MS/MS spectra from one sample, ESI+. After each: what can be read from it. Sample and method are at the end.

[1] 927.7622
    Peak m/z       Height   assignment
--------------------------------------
    110.0709            5    C5H8N3+
    156.0768           16 C6H10N3O2+
    157.0785            2
    418.3820            2
    446.3739            2
    464.3854          100
    465.3878           29
    466.3914            4
Best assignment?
[2M+H]+ of C27H49N3O3; probably His-C21:0, CCCCCCCCCCCCCCCCCCCCC(=O)NC(Cc1ncc[nH]1)C(=O)O or a near isomer. Likely class: Carboxylic acids and derivatives. This ion alone may not settle the call. Observed at 466 s.

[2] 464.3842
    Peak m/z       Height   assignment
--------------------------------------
    110.0710           99    C5H8N3+
    111.0731            5
    133.0843            7
    156.0778          100
    157.0774           15
    462.3205            6
    464.3842           14  precursor
Identity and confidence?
[M+H]+ of C27H49N3O3; probably His-C21:0, CCCCCCCCCCCCCCCCCCCCC(=O)NC(Cc1ncc[nH]1)C(=O)O or a near isomer. Observed at 495 s.
Structure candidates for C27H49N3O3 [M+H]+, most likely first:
  His-C21:0, CCCCCCCCCCCCCCCCCCCCC(=O)NC(Cc1ncc[nH]1)C(=O)O: 0.12
  other: 0.88

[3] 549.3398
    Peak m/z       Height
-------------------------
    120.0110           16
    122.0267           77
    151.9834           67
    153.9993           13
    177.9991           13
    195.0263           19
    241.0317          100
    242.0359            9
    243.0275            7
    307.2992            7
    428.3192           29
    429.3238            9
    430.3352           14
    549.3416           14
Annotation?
Formula candidates: C27H53N2O5S2+ (88% of fragment height). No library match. Observed at 502 s.

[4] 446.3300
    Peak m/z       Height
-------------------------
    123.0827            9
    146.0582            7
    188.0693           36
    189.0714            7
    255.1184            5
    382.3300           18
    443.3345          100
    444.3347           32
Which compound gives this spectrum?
Ion formula C24H48NO4S+; adduct and structure open. A better scan would help confirm this. Some main peaks are unassigned, so the spectrum may be mixed. Observed at 512 s.

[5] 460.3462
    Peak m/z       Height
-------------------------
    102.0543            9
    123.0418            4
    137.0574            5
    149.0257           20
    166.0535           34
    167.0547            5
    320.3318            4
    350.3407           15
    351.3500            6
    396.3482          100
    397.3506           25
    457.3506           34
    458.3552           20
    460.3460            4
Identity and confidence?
Ion C25H50NO4S+, likely [M+H]+ of C25H49NO4S; structure open. Observed at 530 s.

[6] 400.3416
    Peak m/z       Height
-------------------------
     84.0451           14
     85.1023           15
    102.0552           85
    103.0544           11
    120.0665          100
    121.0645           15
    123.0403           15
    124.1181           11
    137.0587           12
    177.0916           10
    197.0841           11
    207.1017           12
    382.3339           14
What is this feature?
By mass alone: 121.0645 C8H9O+, 103.0544 C8H7+, 102.0552 C4H8NO2+. No confident formula. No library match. Observed at 530 s.

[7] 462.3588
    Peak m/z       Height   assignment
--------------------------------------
    110.0723           11
    119.0464            7
    123.0434           20
    124.0464            4
    136.0758          100   C8H10NO+
    137.0794           17
    147.0429           11    C9H7O2+
    156.0782           15
    165.0549           70    C9H9O3+
    166.0574            9
    182.0816           48  C9H12NO3+
    350.3498            3
    396.3457           11 C24H46NO3+ (loss of C4H2O)
    459.3496            9
Annotation?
Ion C28H48NO4+, likely [M+H]+ of C28H47NO4; structure open. Likely class: Carboxylic acids and derivatives. Observed at 533 s.
Structure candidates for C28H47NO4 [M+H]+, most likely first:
  3-(4-hydroxyphenyl)-2-(nonadecanoylamino)propanoic acid, CCCCCCCCCCCCCCCCCCC(=O)NC(Cc1ccc(O)cc1)C(=O)O (in silico): 0.12
  other: 0.88

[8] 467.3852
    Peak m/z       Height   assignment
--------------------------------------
     83.0843            4
     85.1006            3
     95.0851           11     C7H11+
    109.1006            7     C8H13+
    113.0710           54   C5H9N2O+
    114.0553           10   C5H8NO2+
    115.0867           14  C5H11N2O+
    123.1136            3
    142.0482            3
    156.0771            3
    159.0764          100 C6H11N2O3+
    160.0786            6
    326.3430            7
    465.2429            3
Annotation?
A weak lead: FA 23:1 amide of asparagine, C27H50N2O4, [M+H]+. A better scan would help confirm this. Observed at 537 s.

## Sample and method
Mass spectrometer: maXis
Method: LC-MS/MS positive mode, maXis Q-ToF
Run type: standard
Material: synthetic N-acyl amide mixture from C21:0 fatty acid
Dataset: Synthetic mixtures of acyl amides
